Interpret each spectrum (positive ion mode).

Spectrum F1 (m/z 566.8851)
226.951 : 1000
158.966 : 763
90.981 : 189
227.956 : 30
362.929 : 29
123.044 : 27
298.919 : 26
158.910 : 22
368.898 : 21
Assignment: Reads as inorganic or metal-containing ion. It comes off at 13.3 min.

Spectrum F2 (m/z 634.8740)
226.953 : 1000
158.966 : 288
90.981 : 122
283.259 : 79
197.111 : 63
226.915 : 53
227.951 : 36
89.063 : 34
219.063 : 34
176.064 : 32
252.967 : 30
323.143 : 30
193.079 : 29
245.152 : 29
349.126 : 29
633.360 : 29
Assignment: Reads as inorganic or metal-containing ion. It comes off at 10.7 min.

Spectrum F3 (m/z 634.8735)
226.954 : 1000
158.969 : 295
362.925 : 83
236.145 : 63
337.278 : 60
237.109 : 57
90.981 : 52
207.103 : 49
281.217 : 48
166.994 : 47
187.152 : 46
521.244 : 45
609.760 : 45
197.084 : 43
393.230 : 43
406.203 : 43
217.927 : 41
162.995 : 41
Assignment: Reads as inorganic or metal-containing ion. It comes off at 11.2 min.

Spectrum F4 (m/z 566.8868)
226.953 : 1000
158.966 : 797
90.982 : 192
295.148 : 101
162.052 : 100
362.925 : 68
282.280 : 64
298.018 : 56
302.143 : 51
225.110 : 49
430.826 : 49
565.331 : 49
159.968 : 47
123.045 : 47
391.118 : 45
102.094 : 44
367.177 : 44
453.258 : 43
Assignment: Reads as inorganic or metal-containing ion. It comes off at 10.9 min.

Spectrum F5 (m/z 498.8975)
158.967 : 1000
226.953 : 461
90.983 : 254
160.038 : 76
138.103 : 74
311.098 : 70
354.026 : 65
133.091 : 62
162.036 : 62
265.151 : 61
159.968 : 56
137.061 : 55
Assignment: Reads as inorganic or metal-containing ion. It comes off at 13.0 min.

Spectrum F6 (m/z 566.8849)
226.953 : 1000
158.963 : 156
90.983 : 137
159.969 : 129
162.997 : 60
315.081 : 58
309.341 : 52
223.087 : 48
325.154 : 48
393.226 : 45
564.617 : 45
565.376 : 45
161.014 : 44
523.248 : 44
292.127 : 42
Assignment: Likely salt cluster ion: C8O8F12Na5+. It comes off at 11.2 min.

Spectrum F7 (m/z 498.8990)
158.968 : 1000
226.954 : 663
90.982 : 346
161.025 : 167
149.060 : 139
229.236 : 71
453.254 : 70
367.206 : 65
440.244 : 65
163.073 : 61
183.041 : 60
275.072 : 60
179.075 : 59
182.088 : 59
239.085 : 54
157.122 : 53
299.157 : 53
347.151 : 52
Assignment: Reads as inorganic or metal-containing ion. A better scan would help confirm this. It comes off at 11.2 min.

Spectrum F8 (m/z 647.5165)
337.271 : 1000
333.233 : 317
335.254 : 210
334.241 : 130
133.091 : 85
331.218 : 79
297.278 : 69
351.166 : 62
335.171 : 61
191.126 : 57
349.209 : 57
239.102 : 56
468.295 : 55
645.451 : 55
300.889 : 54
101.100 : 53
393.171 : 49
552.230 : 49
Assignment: Ion formula probably C38H72NaO6+. A better scan would help confirm this. It comes off at 8.5 min.
Peak assignments: 297.278 = C19H37O2+; 335.254 = C19H36NaO3+; 337.271 = C19H38NaO3+

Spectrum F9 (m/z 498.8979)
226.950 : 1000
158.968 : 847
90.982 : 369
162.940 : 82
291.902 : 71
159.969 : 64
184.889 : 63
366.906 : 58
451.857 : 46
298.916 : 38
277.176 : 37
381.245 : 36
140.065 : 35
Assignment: Reads as inorganic or metal-containing ion. It comes off at 13.3 min.

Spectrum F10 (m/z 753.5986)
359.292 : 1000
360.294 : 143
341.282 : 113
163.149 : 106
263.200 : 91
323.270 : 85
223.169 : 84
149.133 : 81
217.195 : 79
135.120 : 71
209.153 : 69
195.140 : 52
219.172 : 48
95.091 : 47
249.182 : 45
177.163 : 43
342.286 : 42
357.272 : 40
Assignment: Ion formula C48H81O6+; adduct and structure open. A better scan would help confirm this. It comes off at 7.2 min.

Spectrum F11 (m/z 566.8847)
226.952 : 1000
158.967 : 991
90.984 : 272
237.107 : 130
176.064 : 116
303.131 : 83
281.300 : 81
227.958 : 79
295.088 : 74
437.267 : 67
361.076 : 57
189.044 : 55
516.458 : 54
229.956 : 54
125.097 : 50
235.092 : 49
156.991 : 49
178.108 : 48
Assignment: Likely salt cluster ion: C8O8F12Na5+. It comes off at 10.7 min.

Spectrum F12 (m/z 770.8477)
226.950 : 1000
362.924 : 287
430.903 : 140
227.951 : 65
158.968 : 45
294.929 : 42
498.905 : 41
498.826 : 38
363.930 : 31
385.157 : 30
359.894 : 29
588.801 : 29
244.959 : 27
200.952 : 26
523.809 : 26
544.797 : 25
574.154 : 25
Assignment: Likely salt cluster ion: C11H7O18F6Na10+. A better scan would help confirm this. It comes off at 13.3 min.

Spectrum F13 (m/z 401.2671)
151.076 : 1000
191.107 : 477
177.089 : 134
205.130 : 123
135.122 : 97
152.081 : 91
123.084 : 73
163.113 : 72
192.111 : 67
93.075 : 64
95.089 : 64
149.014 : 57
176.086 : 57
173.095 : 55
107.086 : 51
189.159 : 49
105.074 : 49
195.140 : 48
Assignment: Ion formula probably C25H37O4+. It comes off at 7.3 min.
Candidates for C25H36O4 [M+H]+, with the chance of each: 11'-carboxy-gamma-tocotrienol, CC(=CCCC1(C)CCc2cc(O)c(C)c(C)c2O1)CCC=C(C)CCC(=O)O: 0.54; none of these: 0.46
Peak assignments: 107.086 = C8H11+; 151.076 = C9H11O2+; 163.113 = C11H15O+; 191.107 = C12H15O2+

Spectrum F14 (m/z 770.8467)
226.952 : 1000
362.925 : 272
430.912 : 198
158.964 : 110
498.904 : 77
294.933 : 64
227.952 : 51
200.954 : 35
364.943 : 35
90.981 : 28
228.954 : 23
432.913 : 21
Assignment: Likely salt cluster ion: C11H7O18F6Na10+. A better scan would help confirm this. It comes off at 13.3 min.

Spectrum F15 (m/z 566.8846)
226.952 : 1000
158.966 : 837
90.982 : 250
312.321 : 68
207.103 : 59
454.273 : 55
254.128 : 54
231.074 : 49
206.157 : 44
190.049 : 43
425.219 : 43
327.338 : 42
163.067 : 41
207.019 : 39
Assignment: Reads as inorganic or metal-containing ion. It comes off at 10.9 min.

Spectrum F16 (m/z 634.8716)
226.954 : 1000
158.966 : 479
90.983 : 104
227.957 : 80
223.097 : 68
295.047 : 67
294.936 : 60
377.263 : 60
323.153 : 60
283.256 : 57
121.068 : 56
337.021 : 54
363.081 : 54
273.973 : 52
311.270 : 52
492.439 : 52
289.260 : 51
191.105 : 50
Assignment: Reads as inorganic or metal-containing ion. It comes off at 11.3 min.

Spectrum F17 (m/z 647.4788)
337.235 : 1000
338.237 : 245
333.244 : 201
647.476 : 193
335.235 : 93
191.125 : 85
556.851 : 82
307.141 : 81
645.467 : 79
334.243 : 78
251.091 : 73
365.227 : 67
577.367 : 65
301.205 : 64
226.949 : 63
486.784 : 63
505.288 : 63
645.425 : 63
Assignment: Ion formula probably C37H68NaO7+. This ion alone may not settle the call. It comes off at 8.8 min.
Peak assignments: 333.244 = C21H33O3+; 337.235 = C18H34NaO4+

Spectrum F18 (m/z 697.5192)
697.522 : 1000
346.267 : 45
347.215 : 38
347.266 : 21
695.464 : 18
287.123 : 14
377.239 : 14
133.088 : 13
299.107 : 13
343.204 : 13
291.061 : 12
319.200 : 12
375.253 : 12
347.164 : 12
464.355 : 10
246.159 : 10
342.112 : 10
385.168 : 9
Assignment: Ion formula probably C37H75N2NaO6P+. This ion alone may not settle the call. It comes off at 7.5 min.

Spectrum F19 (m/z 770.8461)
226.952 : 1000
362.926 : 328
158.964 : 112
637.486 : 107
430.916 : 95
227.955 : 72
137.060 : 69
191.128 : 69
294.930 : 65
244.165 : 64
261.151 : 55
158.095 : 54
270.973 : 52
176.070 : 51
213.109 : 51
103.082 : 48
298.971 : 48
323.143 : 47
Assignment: Likely salt cluster ion: C11H7O18F6Na10+. A better scan would help confirm this. It comes off at 11.1 min.

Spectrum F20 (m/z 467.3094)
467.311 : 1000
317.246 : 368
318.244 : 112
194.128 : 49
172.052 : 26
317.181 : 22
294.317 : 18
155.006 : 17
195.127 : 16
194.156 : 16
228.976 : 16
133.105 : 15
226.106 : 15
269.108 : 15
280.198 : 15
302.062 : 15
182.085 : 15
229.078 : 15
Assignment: Ion formula probably C23H48O7P+. A better scan would help confirm this. It comes off at 7.3 min.
Peak assignments: 317.246 = C21H33O2+; 467.311 = C23H48O7P+ precursor

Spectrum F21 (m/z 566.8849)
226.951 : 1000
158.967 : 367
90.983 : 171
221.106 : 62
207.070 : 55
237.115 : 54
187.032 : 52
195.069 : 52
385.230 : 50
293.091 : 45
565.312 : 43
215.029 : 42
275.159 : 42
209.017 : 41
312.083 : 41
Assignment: Reads as inorganic or metal-containing ion. It comes off at 12.3 min.

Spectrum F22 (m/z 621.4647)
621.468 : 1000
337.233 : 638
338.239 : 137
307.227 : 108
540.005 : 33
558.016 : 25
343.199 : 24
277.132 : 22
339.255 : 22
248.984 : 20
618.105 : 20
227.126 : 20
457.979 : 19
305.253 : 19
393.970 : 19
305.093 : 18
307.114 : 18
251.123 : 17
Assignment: Ion formula probably C35H66NaO7+. It comes off at 8.5 min.
Peak assignments: 337.233 = C18H34NaO4+; 621.468 = C35H66NaO7+ precursor

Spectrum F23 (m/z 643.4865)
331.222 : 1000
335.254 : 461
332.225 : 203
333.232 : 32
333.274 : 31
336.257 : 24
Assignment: Candidate ion formulas, none certain: C35H67N2O8+ 0.15. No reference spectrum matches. It comes off at 8.0 min.

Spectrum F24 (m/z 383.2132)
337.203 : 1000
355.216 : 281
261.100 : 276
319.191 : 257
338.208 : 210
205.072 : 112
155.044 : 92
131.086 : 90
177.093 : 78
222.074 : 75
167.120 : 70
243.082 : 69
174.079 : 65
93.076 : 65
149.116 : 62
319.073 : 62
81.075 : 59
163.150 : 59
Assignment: Fragments with one fitting formula: 163.150 C12H19+, 131.086 C10H11+. Formula: undetermined. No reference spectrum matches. It comes off at 7.0 min.

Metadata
Source: Mus musculus
Acquired on: maXis 4G
Preparation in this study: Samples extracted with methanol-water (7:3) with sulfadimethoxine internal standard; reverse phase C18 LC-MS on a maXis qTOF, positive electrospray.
Extract: methanol-water (7:3)
Material: feces
Time: time point 3
Treatment: taurocholic acid gavage
Dataset: Bile acids gavage experiment
